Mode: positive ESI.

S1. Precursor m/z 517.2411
picco 83.010: 0.38 (C2H4NaO2+), picco 111.005: 0.14 (C3H4NaO3+), picco 111.041: 0.90 (C4H8NaO2+), picco 111.095: 0.03, picco 129.070: 0.03, picco 142.077: 0.03, picco 157.101: 0.64 (C12H13+), picco 158.103: 0.02, picco 179.083: 0.58, picco 223.108: 0.02, picco 239.101: 0.04, picco 249.089: 1.00, picco 249.168: 0.02, picco 250.093: 0.06, picco 267.099: 0.09 (C15H16NaO3+), picco 267.134: 0.07 (C16H20NaO2+), picco 327.158: 0.09, picco 337.138: 0.02, picco 355.151: 0.20 (C19H24NaO5+)
Assignment: Likely formula C26H38O9 ([M+Na]+, ion C26H38NaO9+). This ion alone may not settle the call. (p = 0.83). Eluted at 2.8 min.

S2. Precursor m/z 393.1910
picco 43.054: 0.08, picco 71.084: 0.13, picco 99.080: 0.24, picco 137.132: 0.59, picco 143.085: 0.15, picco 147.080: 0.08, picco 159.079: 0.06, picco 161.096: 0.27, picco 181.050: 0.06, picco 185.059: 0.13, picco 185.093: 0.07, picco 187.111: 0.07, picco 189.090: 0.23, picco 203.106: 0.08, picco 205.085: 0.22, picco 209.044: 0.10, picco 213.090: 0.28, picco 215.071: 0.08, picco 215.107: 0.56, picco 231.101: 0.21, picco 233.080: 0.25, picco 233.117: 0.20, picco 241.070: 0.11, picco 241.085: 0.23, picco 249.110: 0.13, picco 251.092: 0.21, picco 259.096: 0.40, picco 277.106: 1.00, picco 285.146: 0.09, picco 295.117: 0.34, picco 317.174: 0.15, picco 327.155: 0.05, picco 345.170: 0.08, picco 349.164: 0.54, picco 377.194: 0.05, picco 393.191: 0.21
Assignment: Reads as metal adduct ion. (p = 0.52). Eluted at 2.8 min.

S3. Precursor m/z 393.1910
picco 43.017: 0.44 (C2H3O+), picco 43.054: 0.35 (C3H7+), picco 71.086: 0.70 (C5H11+), picco 99.080: 0.65 (C6H11O+), picco 121.100: 0.10 (C9H13+), picco 131.084: 0.10 (C10H11+), picco 143.085: 0.43 (C11H11+), picco 145.101: 0.16 (C11H13+), picco 147.080: 0.54 (C10H11O+), picco 158.073: 0.10, picco 159.081: 0.09 (C11H11O+), picco 159.116: 0.19 (C12H15+), picco 161.095: 1.00 (C11H13O+), picco 169.100: 0.17 (C13H13+), picco 171.079: 0.45 (C12H11O+), picco 185.059: 0.33 (C12H9O2+), picco 185.094: 0.25 (C13H13O+), picco 187.074: 0.11 (C12H11O2+), picco 187.110: 0.21 (C13H15O+), picco 189.090: 0.75 (C12H13O2+), picco 195.081: 0.14 (C14H11O+), picco 199.076: 0.17 (C13H11O2+), picco 203.106: 0.09 (C13H15O2+), picco 205.085: 0.32 (C12H13O3+), picco 213.090: 0.56 (C14H13O2+), picco 215.107: 0.59 (C14H15O2+), picco 229.087: 0.16 (C14H13O3+), picco 231.102: 0.43 (C14H15O3+), picco 233.081: 0.23 (C13H13O4+), picco 233.118: 0.22 (C14H17O3+), picco 241.083: 0.25, picco 251.092: 0.37 (C13H15O5+), picco 251.121: 0.10, picco 259.096: 0.22 (C15H15O4+), picco 277.107: 0.72 (C15H17O5+), picco 349.163: 0.09 (C19H25O6+)
Assignment: Likely formula C21H28O7 ([M+H]+, ion C21H29O7+). (p = 0.80). Eluted at 2.7 min.

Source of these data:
Organism: Thapsia garganica
Preparation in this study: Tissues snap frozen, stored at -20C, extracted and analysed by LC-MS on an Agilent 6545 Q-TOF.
Title: Thapsia Chemical Defense
